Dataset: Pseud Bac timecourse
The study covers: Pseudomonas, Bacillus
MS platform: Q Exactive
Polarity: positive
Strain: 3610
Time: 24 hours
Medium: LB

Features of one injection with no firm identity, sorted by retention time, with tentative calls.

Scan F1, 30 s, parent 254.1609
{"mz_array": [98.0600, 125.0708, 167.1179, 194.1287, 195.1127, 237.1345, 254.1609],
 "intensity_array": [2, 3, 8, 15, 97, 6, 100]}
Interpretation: [M+H]+ of C11H19N5O2; a weak lead is Verpacamide A, NC(N)=NCCCC1NC(=O)C2CCCN2C1=O or something close to it. Likely class: Carboxylic acids and derivatives.
Assigned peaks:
- 167.1179 = C9H15N2O+ (loss of C2H5N3O)
- 194.1287 = C10H16N3O+ (loss of CH4N2O)
- 195.1127 = C10H15N2O2+ (loss of CH5N3)
- 237.1345 = C11H17N4O2+ (loss of NH3)
- 254.1609 = precursor
Structure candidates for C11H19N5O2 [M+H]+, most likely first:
- 60% Verpacamide A, NC(N)=NCCCC1NC(=O)C2CCCN2C1=O
- 40% other

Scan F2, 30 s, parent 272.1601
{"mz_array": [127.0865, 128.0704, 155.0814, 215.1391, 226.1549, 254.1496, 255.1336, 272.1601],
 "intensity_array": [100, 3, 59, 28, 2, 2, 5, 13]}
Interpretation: [M+H]+ of C12H21N3O4; a weak lead is Gly-Pro-Val, CC(C)C(NC(=O)C1CCCN1C(=O)CN)C(=O)O or something close to it. Likely class: Polypeptides.
Assigned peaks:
- 127.0865 = C6H11N2O+
- 155.0814 = C7H11N2O2+
- 215.1391 = C10H19N2O3+ (loss of C2H3NO)
- 255.1336 = C12H19N2O4+ (loss of NH3)
- 272.1601 = precursor
Structure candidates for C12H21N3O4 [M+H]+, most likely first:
- 64% Gly-Pro-Val, CC(C)C(NC(=O)C1CCCN1C(=O)CN)C(=O)O
- 36% other

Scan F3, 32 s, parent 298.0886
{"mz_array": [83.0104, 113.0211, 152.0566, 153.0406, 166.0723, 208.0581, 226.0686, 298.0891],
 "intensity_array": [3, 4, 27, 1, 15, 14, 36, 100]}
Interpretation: Ion C11H17NNaO7+, likely [M+Na]+ of C11H17NO7; structure open. A better scan would help confirm this.
Assigned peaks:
- 83.0104 = C2H4NaO2+
- 113.0211 = C3H6NaO3+
- 208.0581 = C8H11NNaO4+ (loss of C3H6O3)
- 226.0686 = C8H13NNaO5+ (loss of C3H4O2)
- 298.0891 = precursor
Structure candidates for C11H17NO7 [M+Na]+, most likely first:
- 39% CC(O)=NC1C2OCC(O2)C(O)C1OC(C)C(=O)O
- 4% CC(=O)NC1C2COC(O2)C(O)C1OC(C)C(=O)O
- 57% other

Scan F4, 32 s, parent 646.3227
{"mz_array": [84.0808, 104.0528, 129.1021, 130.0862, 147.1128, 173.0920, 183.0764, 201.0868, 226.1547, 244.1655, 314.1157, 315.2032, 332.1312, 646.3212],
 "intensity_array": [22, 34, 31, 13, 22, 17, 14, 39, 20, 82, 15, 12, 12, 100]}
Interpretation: [M+H]+ of C27H47N7O9S; probably CSCCC(NC(=O)C(C)NC(=O)C(N)CCC(=O)O)C(=O)NC(C)C(=O)N1CCCC1C(=O)NC(CCCCN)C(=O)O or a near isomer. Likely class: Polypeptides.
Assigned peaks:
- 84.0808 = C5H10N+
- 104.0528 = C4H10NS+
- 129.1021 = C6H13N2O+
- 130.0862 = C6H12NO2+
- 147.1128 = C6H15N2O2+
- 173.0920 = C7H13N2O3+
- 183.0764 = C8H11N2O3+
- 201.0868 = C8H13N2O4+
- 226.1547 = C11H20N3O2+
- 244.1655 = C11H22N3O3+
- 315.2032 = C14H27N4O4+
- 646.3212 = precursor
Structure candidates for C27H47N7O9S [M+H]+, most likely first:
- 74% CSCCC(NC(=O)C(C)NC(=O)C(N)CCC(=O)O)C(=O)NC(C)C(=O)N1CCCC1C(=O)NC(CCCCN)C(=O)O
- 26% other

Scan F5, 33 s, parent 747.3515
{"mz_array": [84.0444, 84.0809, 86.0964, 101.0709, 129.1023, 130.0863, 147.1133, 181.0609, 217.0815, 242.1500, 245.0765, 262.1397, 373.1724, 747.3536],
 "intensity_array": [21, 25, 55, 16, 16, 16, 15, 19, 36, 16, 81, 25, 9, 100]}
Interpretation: Ion formula probably C30H51N8O14+. This ion alone may not settle the call.
Assigned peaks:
- 84.0444 = C4H6NO+
- 84.0809 = C5H10N+
- 86.0964 = C5H12N+
- 101.0709 = C4H9N2O+
- 129.1023 = C6H13N2O+
- 130.0863 = C6H12NO2+
- 147.1133 = C6H15N2O2+
- 181.0609 = C8H9N2O3+
- 217.0815 = C8H13N2O5+
- 242.1500 = C11H20N3O3+
- 245.0765 = C9H13N2O6+
- 262.1397 = C10H20N3O5+
- 747.3536 = precursor

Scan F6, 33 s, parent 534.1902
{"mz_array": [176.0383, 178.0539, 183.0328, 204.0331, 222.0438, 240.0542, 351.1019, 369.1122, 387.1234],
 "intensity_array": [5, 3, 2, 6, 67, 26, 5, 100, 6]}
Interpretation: Ranked ion formulas (unconfirmed): C25H32N3O8S+, score 0.19.

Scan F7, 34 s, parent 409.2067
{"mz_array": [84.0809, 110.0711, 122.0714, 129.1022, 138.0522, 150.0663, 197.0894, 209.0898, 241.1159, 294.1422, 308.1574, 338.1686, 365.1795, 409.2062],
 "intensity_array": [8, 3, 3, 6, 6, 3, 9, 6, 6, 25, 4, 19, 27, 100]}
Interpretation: Ion C17H30N4NaO6+, likely [M+Na]+ of C17H30N4O6; structure open.
Assigned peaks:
- 84.0809 = C5H10N+
- 110.0711 = C5H8N3+
- 122.0714 = C6H8N3+
- 129.1022 = C6H13N2O+
- 138.0522 = C5H9NNaO2+
- 150.0663 = C7H8N3O+
- 197.0894 = C7H14N2NaO3+
- 209.0898 = C8H14N2NaO3+
- 241.1159 = C9H18N2NaO4+
- 294.1422 = C12H21N3NaO4+
- 308.1574 = C13H23N3NaO4+
- 338.1686 = C14H25N3NaO5+ (loss of C3H5NO)
- 365.1795 = C15H26N4NaO5+ (loss of C2H4O)
- 409.2062 = precursor
Structure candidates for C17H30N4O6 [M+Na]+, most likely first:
- 12% CC(NC(=O)C1CCCN1C(=O)C(NC(=O)C(N)C(C)O)C(C)C)C(=O)O (in silico)
- 6% CC(C)C(NC(=O)C(N)C(C)O)C(=O)N1CCCC1C(=O)N(C)CC(=O)O
- 82% other

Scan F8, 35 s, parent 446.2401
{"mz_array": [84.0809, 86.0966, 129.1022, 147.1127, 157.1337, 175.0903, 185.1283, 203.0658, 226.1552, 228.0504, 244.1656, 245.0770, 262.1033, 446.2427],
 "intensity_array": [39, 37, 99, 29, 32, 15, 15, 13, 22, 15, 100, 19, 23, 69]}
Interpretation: Small ions: 157.1337 C8H17N2O+, 147.1127 C6H15N2O2+, 129.1022 C6H13N2O+, 86.0966 C5H12N+, 84.0809 C5H10N+. Often a marker: 86.0966 (leucine or isoleucine immonium), 84.0809 (lysine or pipecolate immonium); isomers are possible.

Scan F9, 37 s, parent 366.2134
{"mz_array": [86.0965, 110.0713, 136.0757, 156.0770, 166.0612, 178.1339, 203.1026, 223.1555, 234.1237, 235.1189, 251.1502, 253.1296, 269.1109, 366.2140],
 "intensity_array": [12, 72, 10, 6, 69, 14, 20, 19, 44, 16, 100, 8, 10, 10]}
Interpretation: [M+H]+ of C17H27N5O4; a weak lead is CC(C)CC(N)C(=O)NC(Cc1cnc[nH]1)C(=O)N1CCCC1C(=O)O or something close to it.
Assigned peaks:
- 86.0965 = C5H12N+
- 110.0713 = C5H8N3+
- 136.0757 = C8H10NO+
- 156.0770 = C6H10N3O2+
- 166.0612 = C7H8N3O2+
- 178.1339 = C10H16N3+
- 203.1026 = C8H15N2O4+
- 223.1555 = C11H19N4O+
- 234.1237 = C12H16N3O2+
- 235.1189 = C11H15N4O2+
- 251.1502 = C12H19N4O2+
- 253.1296 = C11H17N4O3+
- 366.2140 = precursor
Structure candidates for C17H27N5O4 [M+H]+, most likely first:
- 39% CC(C)CC(N)C(=O)NC(Cc1cnc[nH]1)C(=O)N1CCCC1C(=O)O
- 17% CCC(C)C(N)C(=O)NC(Cc1cnc[nH]1)C(=O)N1CCCC1C(=O)O
- 44% other

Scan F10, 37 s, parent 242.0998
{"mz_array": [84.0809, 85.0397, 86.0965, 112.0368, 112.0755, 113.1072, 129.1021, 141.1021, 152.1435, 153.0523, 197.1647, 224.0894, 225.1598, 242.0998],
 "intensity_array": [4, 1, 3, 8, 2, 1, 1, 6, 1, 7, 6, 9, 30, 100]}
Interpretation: The ion is C9H17NNaO5+.

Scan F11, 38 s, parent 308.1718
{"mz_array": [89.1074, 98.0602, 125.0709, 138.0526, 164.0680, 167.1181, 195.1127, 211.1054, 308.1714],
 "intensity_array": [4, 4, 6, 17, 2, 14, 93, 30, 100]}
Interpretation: Ion C14H22N5O3+, likely [M+H]+ of C14H21N5O3; structure open. A better scan would help confirm this.
Assigned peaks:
- 98.0602 = C5H8NO+
- 125.0709 = C6H9N2O+
- 167.1181 = C9H15N2O+
- 195.1127 = C10H15N2O2+
- 211.1054 = C8H13N5O2+•
- 308.1714 = precursor

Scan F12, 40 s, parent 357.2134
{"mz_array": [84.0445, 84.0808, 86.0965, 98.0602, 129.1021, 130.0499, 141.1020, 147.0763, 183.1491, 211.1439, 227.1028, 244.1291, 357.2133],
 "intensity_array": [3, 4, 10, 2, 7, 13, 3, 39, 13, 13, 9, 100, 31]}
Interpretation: [M+H]+ of C16H28N4O5; a weak lead is Ile-Pro-Gln, CCC(C)C(N)C(=O)N1CCCC1C(=O)NC(CCC(N)=O)C(=O)O or something close to it.
Assigned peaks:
- 86.0965 = C5H12N+
- 129.1021 = C6H13N2O+
- 130.0499 = C5H8NO3+
- 147.0763 = C5H11N2O3+
- 183.1491 = C10H19N2O+
- 211.1439 = C11H19N2O2+
- 227.1028 = C10H15N2O4+
- 244.1291 = C10H18N3O4+
- 357.2133 = precursor
Structure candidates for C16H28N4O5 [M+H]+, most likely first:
- 38% Ile-Pro-Gln, CCC(C)C(N)C(=O)N1CCCC1C(=O)NC(CCC(N)=O)C(=O)O
- 20% Leu-Pro-Gln, CC(C)CC(N)C(=O)N1CCCC1C(=O)NC(CCC(N)=O)C(=O)O
- 42% other

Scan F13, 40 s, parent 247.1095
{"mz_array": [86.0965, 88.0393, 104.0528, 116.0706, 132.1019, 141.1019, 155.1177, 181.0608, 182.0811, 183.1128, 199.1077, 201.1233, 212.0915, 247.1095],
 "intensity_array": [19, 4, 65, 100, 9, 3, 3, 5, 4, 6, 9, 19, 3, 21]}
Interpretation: Small ions: 132.1019 C6H14NO2+, 116.0706 C5H10NO2+, 86.0965 C5H12N+. Often a marker: 86.0965 (leucine or isoleucine immonium); isomers are possible.

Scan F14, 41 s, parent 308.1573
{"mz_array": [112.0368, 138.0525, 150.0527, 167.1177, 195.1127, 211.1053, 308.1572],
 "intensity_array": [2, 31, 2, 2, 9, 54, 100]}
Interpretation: Ion C13H23N3NaO4+, likely [M+Na]+ of C13H23N3O4; structure open.
Assigned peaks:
- 112.0368 = C3H7NNaO2+
- 138.0525 = C5H9NNaO2+
- 195.1127 = C10H15N2O2+
- 211.1053 = C8H16N2NaO3+ (loss of C5H7NO)
- 308.1572 = precursor
Structure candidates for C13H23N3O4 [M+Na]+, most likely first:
- 49% Ala-Val-Pro, CC(N)C(=O)NC(C(=O)N1CCCC1C(=O)O)C(C)C
- 51% other

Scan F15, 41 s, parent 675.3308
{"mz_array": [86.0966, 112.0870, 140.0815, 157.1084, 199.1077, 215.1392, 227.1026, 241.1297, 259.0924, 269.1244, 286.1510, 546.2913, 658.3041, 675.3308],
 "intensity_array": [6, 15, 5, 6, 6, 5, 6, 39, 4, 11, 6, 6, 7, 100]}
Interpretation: Ion C27H47N8O12+, likely [M+H]+ of C27H46N8O12; structure open. Likely class: Polypeptides.
Assigned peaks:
- 86.0966 = C5H12N+
- 112.0870 = C5H10N3+
- 140.0815 = C6H10N3O+
- 157.1084 = C6H13N4O+
- 199.1077 = C9H15N2O3+
- 215.1392 = C10H19N2O3+
- 227.1026 = C10H15N2O4+
- 241.1297 = C10H17N4O3+
- 259.0924 = C10H15N2O6+
- 269.1244 = C11H17N4O4+
- 286.1510 = C11H20N5O4+
- 658.3041 = C27H44N7O12+ (loss of NH3)
- 675.3308 = precursor
Structure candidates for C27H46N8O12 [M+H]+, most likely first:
- 9% CCC(C)C(NC(=O)C(CCC(=O)O)NC(=O)C(N)CCCNC(=N)N)C(=O)NC(CCC(=O)O)C(=O)NC(CCC(=O)O)C(=O)O (in silico)
- 8% CC(C)CC(NC(=O)C(CCC(=O)O)NC(=O)C(N)CCCN=C(N)N)C(=O)NC(CCC(=O)O)C(=O)NC(CCC(=O)O)C(=O)O
- 83% other
